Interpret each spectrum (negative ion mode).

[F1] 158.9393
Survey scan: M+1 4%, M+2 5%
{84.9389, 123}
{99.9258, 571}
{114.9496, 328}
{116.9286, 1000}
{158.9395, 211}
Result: Likely metal adduct ion. Observed at 743 s. Collision energy 77.

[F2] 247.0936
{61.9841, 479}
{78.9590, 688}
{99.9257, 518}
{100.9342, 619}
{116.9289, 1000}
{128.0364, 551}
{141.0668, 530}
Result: Composition C9H15N2O6-; not identified further. This scan alone may not settle the call. Much of the strong signal is not assigned to this ion. The spectrum may be mixed. Observed at 747 s. Collision energy 77.

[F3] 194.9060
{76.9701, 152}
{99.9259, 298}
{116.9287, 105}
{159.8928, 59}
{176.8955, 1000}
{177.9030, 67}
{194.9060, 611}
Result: Likely inorganic or metal-containing ion. Observed at 746 s. Collision energy 77.

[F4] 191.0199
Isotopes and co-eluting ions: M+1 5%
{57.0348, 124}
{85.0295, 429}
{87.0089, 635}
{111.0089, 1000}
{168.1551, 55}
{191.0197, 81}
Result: Tentatively Citric acid, O=C(O)CC(O)(CC(=O)O)C(=O)O (C6H8O7, [M-H]-). Observed at 747 s. Collision energy 77.
Peaks: 57.0348 = C3H5O-; 85.0295 = C4H5O2-; 87.0089 = C3H3O3-; 111.0089 = C5H3O3- (loss of CH4O4); 191.0197 = C6H7O7- (precursor)
Candidates for C6H8O7 [M-H]-, with the chance of each: Citric acid, O=C(O)CC(O)(CC(=O)O)C(=O)O: 51%; none of these: 49%

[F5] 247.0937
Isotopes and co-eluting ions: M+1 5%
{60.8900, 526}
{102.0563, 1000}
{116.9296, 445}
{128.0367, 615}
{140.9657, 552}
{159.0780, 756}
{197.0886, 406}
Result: Composition C9H15N2O6-; not identified further. This scan alone may not settle the call. Observed at 743 s. Collision energy 77.

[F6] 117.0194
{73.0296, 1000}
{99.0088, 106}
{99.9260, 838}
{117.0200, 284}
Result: Tentatively Succinic acid, O=C(O)CCC(=O)O (C4H6O4, [M-H]-). The spectrum may be mixed. Observed at 746 s. Collision energy 77.
Peaks: 73.0296 = C3H5O2- (loss of CO2); 99.0088 = C4H3O3- (loss of H2O); 117.0200 = C4H5O4- (precursor)
Candidates for C4H6O4 [M-H]-, with the chance of each: Succinic acid, O=C(O)CCC(=O)O: 60%; none of these: 40%

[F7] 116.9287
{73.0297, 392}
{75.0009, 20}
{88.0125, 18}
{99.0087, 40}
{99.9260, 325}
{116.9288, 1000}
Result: No annotation. The spectrum may be mixed. Observed at 744 s. Collision energy 77.

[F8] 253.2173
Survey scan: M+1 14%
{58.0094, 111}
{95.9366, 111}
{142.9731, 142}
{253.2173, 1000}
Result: Tentative composition C16H29O2-. Observed at 745 s. Collision energy 77.

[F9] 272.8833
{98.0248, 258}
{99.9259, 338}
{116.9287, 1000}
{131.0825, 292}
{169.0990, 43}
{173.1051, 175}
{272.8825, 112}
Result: Likely inorganic or metal-containing ion. This scan alone may not settle the call. The spectrum may be mixed. Observed at 746 s. Collision energy 77.

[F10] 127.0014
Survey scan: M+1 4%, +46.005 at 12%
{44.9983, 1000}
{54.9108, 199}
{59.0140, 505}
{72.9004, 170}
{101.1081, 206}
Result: Likely salt cluster ion: C3H4O4Na-. This scan alone may not settle the call. Observed at 745 s. Collision energy 77.

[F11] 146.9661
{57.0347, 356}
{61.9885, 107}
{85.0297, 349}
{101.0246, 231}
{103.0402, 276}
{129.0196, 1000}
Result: Unassigned. The spectrum may be mixed. Observed at 746 s. Collision energy 77.

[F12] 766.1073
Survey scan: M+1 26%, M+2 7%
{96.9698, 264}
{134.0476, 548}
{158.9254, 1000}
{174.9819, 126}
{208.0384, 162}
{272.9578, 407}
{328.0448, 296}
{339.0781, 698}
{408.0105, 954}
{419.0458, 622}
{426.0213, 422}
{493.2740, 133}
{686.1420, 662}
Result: Likely Coenzyme a, CC(C)(COP(=O)(O)OP(=O)(O)OCC1OC(n2cnc3c(N)ncnc32)C(O)C1OP(=O)(O)O)C(O)C(=O)NCCC(=O)NCCS (C21H36N7O16P3S, [M-H]-). Likely class: Purine nucleotides. Observed at 746 s. Collision energy 77.
Peaks: 96.9698 = H2O4P- dihydrogen phosphate; 134.0476 = C5H4N5- deprotonated adenine; 686.1420 = C21H34N7O13P2S- (loss of HPO3)
Candidates for C21H36N7O16P3S [M-H]-, with the chance of each: Coenzyme a, CC(C)(COP(=O)(O)OP(=O)(O)OCC1OC(n2cnc3c(N)ncnc32)C(O)C1OP(=O)(O)O)C(O)C(=O)NCCC(=O)NCCS: 75%; none of these: 25%

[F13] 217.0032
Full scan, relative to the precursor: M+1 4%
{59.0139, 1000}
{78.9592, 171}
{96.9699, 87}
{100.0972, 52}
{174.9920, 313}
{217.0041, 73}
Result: Likely inorganic or metal-containing ion. This scan alone may not settle the call. Observed at 746 s. Collision energy 77.

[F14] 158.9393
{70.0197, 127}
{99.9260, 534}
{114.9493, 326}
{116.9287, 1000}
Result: Likely metal adduct ion. Observed at 747 s. Collision energy 77.

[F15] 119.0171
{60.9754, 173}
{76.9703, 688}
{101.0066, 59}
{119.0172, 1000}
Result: Tentative composition C4H7O2S-. Observed at 746 s. Collision energy 77.
Peaks: 60.9754 = CHOS- (loss of C3H6O); 76.9703 = CHO2S- (loss of C3H6); 101.0066 = C4H5OS- (loss of H2O); 119.0172 = C4H7O2S- (precursor)

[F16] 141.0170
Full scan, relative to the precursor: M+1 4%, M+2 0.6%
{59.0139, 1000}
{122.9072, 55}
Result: Tentative composition C4H6NaO4-. Another ion of the same compound would help confirm this. Observed at 745 s. Collision energy 77.
Peaks: 59.0139 = C2H3O2- (loss of C2H3NaO2)

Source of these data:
Species: Escherichia coli
Mass spectrometer: Thermo Orbitrap Exploris 240
This injection: strain: clinical isolate; dose: 4x MIC; time: 4 h; material: bacterial cell pellet
Project: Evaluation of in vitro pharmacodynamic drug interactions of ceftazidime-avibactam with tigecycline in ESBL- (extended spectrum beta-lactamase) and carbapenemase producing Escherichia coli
